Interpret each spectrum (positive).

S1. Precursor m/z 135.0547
m/z=51.026, I=10 | m/z=52.032, I=9 | m/z=53.039, I=100, ann=C4H5+ loss of C3H2N2O | m/z=54.034, I=14, ann=C3H4N+ loss of C4H3NO | m/z=54.041, I=18 | m/z=55.019, I=6, ann=C3H3O+ loss of C4H4N2 | m/z=55.054, I=4 | m/z=55.934, I=7 | m/z=56.048, I=7 | m/z=63.020, I=4 | m/z=65.039, I=10, ann=C5H5+ loss of C2H2N2O | m/z=66.033, I=5, ann=C4H4N+ loss of C3H3NO | m/z=66.043, I=5 | m/z=67.029, I=10, ann=C3H3N2+ loss of C4H4O | m/z=68.048, I=12, ann=C4H6N+ loss of C3HNO | m/z=77.036, I=11 | m/z=79.043, I=18 | m/z=80.050, I=44, ann=C5H6N+ loss of C2HNO | m/z=81.043, I=28, ann=C4H5N2+ loss of C3H2O | m/z=83.060, I=10 | m/z=91.056, I=14 | m/z=92.052, I=11 | m/z=93.058, I=11 | m/z=95.044, I=8 | m/z=95.060, I=40 | m/z=96.044, I=6, ann=C5H6NO+ loss of C2HN | m/z=96.069, I=17 | m/z=106.055, I=5 | m/z=107.066, I=5 | m/z=109.075, I=10 | m/z=122.056, I=6
Identity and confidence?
Ion C7H7N2O+, likely [M+H]+ of C7H6N2O; structure open. (p = 0.84). RT 32 s.

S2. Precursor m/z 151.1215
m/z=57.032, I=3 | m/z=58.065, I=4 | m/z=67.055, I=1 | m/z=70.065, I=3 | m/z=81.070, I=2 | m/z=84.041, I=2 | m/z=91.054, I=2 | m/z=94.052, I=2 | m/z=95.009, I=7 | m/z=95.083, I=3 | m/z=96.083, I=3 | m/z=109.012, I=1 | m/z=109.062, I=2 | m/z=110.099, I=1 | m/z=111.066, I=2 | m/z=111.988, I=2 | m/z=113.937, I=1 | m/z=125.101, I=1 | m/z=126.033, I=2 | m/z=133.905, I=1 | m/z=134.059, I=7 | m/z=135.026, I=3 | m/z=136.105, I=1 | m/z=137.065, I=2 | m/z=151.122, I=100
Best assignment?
Ion formula probably C9H15N2+. This scan alone may not settle the call. RT 48 s.

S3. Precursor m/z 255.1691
m/z=55.052, I=9, ann=C4H7+ | m/z=56.050, I=22, ann=C3H6N+ | m/z=57.068, I=8, ann=C4H9+ | m/z=62.058, I=7 | m/z=69.070, I=31, ann=C5H9+ | m/z=70.065, I=100, ann=C4H8N+ | m/z=71.064, I=14 | m/z=72.043, I=18, ann=C3H6NO+ | m/z=74.061, I=31, ann=C3H8NO+ | m/z=80.050, I=14, ann=C5H6N+ | m/z=85.049, I=11 | m/z=86.093, I=15 | m/z=91.052, I=16 | m/z=98.062, I=15 | m/z=98.092, I=8 | m/z=109.074, I=9 | m/z=126.050, I=13 | m/z=130.128, I=8 | m/z=131.066, I=11 | m/z=133.008, I=13 | m/z=138.124, I=21 | m/z=140.102, I=11 | m/z=144.064, I=13, ann=C6H10NO3+ | m/z=156.053, I=13 | m/z=157.072, I=11 | m/z=159.090, I=11, ann=C10H11N2+ loss of C3H12O3 | m/z=160.103, I=8 | m/z=167.073, I=8 | m/z=170.071, I=8 | m/z=171.075, I=9, ann=C7H11N2O3+ loss of C6H12 | m/z=172.075, I=13 | m/z=172.092, I=8 | m/z=183.077, I=11, ann=C8H11N2O3+ loss of C5H12 | m/z=185.091, I=12, ann=C8H13N2O3+ loss of C5H10 | m/z=186.112, I=11, ann=C9H16NO3+ loss of C4H7N | m/z=194.113, I=8
What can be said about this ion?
Ion C13H23N2O3+, likely [M+H]+ of C13H22N2O3; structure open. Class: Carboxylic acids and derivatives. This scan alone may not settle the call. (p = 0.71). RT 72 s.

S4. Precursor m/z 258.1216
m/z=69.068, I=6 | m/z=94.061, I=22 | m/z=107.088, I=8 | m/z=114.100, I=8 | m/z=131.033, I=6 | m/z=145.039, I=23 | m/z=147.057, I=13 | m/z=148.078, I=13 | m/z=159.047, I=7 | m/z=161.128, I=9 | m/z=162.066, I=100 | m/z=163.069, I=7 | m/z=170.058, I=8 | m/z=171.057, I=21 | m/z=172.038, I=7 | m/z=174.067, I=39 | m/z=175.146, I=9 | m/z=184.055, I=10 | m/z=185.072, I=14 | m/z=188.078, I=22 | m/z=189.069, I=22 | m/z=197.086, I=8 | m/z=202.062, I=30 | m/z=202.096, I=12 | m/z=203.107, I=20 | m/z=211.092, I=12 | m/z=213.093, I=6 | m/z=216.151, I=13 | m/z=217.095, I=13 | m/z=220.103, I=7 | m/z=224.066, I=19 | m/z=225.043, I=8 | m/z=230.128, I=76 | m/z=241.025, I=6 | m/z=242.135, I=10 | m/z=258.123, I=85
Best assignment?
Losses from the precursor: CO to 230.128. Candidate ion formulas, none certain: C14H16N3O2+, score 0.29. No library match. RT 106 s.

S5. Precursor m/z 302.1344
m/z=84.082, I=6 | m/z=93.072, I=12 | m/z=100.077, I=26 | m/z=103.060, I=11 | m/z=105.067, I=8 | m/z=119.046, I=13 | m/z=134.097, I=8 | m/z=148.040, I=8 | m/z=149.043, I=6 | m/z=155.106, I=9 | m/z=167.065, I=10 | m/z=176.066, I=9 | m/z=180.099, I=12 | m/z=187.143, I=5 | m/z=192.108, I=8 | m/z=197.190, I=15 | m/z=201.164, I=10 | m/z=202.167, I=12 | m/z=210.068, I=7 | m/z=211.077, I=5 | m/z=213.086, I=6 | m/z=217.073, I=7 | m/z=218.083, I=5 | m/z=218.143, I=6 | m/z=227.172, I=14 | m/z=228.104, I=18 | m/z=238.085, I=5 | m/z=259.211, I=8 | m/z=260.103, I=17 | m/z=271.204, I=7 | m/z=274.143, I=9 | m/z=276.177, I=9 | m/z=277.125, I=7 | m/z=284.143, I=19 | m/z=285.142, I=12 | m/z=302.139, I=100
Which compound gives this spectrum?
Fragments with one fitting formula: 134.097 C9H12N+, 100.077 C5H10NO+, 84.082 C5H10N+. No confident formula. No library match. RT 108 s.

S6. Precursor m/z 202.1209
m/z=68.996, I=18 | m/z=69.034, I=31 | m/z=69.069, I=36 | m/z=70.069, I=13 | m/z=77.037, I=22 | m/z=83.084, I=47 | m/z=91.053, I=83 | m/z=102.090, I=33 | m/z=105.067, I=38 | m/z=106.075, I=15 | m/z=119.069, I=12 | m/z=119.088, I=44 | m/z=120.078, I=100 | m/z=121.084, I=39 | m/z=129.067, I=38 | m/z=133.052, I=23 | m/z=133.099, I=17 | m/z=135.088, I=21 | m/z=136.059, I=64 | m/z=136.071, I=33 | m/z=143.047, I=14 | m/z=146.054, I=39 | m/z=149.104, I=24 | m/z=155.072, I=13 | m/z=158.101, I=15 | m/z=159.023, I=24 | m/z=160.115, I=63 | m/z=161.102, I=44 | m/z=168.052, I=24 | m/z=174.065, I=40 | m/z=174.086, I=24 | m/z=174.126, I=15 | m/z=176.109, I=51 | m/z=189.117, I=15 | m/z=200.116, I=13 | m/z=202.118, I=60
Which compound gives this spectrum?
Losses from the precursor: CO to 174.126, C3H9N to 143.047. Fragments with one fitting formula: 69.069 C5H9+. No confident formula. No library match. RT 108 s.

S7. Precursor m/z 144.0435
m/z=58.066, I=7 | m/z=60.080, I=6 | m/z=61.079, I=8 | m/z=63.024, I=6, ann=C5H3+ loss of C4H3NO | m/z=78.031, I=5 | m/z=81.071, I=9 | m/z=87.042, I=10 | m/z=89.039, I=47, ann=C7H5+ loss of C2HNO | m/z=91.055, I=21 | m/z=102.031, I=8 | m/z=105.068, I=7 | m/z=105.076, I=5 | m/z=115.054, I=5 | m/z=116.049, I=100, ann=C8H6N+ loss of CO | m/z=117.054, I=24 | m/z=117.067, I=16 | m/z=128.047, I=4 | m/z=144.043, I=79, ann=C9H6NO+ precursor
Best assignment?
Composition C9H6NO+; not identified further. This scan alone may not settle the call. (p = 0.98). RT 110 s.

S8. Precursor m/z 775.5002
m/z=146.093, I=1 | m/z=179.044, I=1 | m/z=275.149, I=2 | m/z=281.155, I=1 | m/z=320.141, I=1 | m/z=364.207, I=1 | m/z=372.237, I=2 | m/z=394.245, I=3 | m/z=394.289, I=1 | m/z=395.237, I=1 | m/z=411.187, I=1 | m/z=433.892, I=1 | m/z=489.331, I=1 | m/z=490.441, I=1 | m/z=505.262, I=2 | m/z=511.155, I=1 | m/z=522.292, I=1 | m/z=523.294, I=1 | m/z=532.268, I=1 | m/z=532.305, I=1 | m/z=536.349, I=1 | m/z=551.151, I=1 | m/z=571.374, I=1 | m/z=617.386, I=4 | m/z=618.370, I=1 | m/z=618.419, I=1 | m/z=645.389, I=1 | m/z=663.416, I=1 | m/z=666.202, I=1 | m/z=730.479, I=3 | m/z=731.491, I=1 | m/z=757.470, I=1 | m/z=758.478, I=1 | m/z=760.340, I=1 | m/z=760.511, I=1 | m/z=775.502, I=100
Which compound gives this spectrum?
Losses from the precursor: NH3 to 758.478, CH3NO to 730.479. No confident formula. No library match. RT 113 s.

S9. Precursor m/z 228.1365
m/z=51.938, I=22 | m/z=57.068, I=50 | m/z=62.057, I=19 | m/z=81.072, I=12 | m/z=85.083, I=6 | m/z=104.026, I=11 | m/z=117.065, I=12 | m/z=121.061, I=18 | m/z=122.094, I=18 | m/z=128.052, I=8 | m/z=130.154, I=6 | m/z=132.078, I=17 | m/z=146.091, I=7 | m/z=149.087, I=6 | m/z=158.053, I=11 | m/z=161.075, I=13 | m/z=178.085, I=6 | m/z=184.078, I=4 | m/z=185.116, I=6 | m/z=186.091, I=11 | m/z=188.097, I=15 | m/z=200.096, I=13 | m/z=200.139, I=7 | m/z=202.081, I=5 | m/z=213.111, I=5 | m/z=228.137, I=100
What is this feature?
Ion formula probably C13H19NNaO+. Another ion of the same compound would help confirm this. RT 117 s.

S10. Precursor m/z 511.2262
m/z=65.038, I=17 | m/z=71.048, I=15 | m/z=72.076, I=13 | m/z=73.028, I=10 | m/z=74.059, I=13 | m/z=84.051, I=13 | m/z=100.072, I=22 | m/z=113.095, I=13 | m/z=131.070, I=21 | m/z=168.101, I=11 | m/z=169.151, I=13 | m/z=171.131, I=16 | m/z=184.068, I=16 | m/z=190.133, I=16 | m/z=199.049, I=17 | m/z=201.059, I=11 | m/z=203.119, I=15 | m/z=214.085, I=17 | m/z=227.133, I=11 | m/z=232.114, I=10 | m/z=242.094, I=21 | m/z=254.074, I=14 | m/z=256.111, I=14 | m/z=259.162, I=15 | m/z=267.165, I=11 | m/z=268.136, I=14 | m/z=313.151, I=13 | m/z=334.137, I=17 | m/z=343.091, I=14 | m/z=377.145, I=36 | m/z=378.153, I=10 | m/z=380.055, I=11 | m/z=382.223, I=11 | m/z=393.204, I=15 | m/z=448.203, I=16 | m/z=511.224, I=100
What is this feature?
Fragments with one fitting formula: 74.059 C3H8NO+, 73.028 C3H5O2+. No confident formula. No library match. RT 121 s.

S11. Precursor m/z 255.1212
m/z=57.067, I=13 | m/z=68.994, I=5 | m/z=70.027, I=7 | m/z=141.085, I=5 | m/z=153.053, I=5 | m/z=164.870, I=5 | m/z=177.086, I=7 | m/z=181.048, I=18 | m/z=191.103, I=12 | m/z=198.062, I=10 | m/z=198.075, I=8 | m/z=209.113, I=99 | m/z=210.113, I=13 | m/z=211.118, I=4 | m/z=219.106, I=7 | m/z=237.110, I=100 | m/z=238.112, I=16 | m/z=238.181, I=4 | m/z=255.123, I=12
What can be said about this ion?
Ion C13H19O5+, likely [M+H]+ of C13H18O5; structure open. RT 122 s.

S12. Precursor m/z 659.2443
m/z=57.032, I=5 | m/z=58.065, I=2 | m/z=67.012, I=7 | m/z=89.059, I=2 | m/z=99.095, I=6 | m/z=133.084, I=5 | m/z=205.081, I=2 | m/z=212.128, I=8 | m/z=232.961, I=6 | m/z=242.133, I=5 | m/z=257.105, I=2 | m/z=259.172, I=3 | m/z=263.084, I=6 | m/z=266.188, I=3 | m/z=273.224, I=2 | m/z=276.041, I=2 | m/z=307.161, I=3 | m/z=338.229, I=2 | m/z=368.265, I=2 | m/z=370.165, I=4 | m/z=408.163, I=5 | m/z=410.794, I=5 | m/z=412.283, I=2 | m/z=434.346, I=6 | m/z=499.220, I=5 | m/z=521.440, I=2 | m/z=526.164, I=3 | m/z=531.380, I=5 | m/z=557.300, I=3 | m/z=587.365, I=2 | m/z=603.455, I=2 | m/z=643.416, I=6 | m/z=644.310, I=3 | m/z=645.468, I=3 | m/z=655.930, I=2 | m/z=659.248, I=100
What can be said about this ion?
Fragments with one fitting formula: 89.059 C4H9O2+, 58.065 C3H8N+. No confident formula. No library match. RT 165 s.

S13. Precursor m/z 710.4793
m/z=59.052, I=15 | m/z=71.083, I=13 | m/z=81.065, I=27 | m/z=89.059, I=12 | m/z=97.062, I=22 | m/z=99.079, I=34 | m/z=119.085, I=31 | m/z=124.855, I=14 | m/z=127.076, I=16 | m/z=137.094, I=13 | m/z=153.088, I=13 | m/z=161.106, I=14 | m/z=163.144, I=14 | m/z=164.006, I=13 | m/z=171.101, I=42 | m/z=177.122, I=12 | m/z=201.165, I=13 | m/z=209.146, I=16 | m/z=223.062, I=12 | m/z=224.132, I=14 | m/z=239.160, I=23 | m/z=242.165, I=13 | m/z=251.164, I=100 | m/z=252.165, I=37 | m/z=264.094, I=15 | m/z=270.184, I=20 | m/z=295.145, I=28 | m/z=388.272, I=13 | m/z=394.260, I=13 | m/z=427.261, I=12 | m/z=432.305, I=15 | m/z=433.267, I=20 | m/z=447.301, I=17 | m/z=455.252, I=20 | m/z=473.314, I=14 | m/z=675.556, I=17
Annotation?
Fragments with one fitting formula: 127.076 C7H11O2+, 89.059 C4H9O2+. No confident formula. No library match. RT 181 s.

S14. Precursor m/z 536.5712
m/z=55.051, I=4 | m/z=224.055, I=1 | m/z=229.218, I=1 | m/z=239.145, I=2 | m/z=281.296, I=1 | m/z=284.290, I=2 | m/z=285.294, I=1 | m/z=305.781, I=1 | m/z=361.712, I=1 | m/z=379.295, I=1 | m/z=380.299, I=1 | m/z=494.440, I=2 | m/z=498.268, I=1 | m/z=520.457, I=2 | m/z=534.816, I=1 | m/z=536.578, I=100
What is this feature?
Composition C36H74NO+; not identified further. This scan alone may not settle the call. RT 195 s.

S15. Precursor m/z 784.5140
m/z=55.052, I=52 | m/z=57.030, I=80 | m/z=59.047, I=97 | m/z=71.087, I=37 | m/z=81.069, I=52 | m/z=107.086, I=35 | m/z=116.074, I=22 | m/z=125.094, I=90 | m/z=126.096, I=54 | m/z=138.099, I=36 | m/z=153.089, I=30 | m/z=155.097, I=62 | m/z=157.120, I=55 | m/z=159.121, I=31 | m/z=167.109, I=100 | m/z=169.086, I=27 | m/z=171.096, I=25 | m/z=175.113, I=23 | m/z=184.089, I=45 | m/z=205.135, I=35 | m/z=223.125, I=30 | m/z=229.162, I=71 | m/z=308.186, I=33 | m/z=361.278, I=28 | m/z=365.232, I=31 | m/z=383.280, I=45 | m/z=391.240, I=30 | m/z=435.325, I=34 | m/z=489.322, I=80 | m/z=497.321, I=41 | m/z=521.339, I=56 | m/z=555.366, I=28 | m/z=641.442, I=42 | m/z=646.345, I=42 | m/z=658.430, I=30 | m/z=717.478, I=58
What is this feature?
Ion formula probably C42H74NO12+. This scan alone may not settle the call. RT 204 s.

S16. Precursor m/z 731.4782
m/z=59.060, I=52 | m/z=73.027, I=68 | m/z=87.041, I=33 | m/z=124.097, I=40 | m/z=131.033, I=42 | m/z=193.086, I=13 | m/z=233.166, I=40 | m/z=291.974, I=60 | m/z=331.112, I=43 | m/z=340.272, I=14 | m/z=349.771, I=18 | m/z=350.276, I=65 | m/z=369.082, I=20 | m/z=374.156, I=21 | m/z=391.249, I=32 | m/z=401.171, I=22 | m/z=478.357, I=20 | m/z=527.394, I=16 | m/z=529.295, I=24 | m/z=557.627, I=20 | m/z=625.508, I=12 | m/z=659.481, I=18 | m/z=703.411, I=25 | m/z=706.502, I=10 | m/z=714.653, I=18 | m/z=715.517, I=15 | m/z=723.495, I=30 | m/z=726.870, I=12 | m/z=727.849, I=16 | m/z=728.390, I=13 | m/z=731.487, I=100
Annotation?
Fragments with one fitting formula: 73.027 C3H5O2+, 59.060 C2H7N2+. No confident formula. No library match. RT 209 s.

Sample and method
Organism: Antarctic bacteria
Acquired on: Agilent QTOF
Data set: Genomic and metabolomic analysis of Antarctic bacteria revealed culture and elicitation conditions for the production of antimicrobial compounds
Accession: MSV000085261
